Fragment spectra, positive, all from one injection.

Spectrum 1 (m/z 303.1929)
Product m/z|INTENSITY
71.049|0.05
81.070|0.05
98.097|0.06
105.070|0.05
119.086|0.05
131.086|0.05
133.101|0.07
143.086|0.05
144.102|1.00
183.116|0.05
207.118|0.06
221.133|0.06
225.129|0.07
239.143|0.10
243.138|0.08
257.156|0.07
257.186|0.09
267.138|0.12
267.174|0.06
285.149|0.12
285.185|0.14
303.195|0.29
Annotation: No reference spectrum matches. Formula: undetermined. Low-mass fragments fit 144.102 C7H14NO2+, 133.101 C10H13+, 98.097 C6H12N+. It comes off at 547 s.

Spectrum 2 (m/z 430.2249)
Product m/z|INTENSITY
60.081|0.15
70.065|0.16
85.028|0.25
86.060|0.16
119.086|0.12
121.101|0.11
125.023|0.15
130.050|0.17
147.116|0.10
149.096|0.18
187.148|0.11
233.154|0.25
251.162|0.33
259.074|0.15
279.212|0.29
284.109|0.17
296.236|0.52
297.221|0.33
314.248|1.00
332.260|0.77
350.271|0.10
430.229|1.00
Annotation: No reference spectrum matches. Formula: undetermined. Low-mass fragments fit 149.096 C10H13O+, 130.050 C5H8NO3+, 85.028 C4H5O2+. Possible markers: 85.028 (the acylcarnitine marker). It comes off at 545 s.

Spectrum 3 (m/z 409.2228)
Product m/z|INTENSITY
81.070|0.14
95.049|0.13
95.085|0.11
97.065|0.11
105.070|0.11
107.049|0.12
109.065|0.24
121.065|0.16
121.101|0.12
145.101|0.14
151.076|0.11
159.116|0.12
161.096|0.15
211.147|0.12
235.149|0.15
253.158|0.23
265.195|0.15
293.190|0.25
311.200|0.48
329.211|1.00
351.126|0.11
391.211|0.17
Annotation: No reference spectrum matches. Ranked ion formulas (unconfirmed): C23H29N4O3+ 0.58; C22H33O7+ 0.42. Top candidate: [M+H]+ of C23H28N4O3. Low-mass fragments fit 145.101 C11H13+, 121.065 C8H9O+, 109.065 C7H9O+. It comes off at 547 s.

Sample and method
Source: Homo sapiens
Method: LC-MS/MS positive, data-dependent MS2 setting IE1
Material: meconium
Data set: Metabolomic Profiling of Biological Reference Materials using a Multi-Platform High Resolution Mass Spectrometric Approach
Keywords: Metabolomics, Biofluid
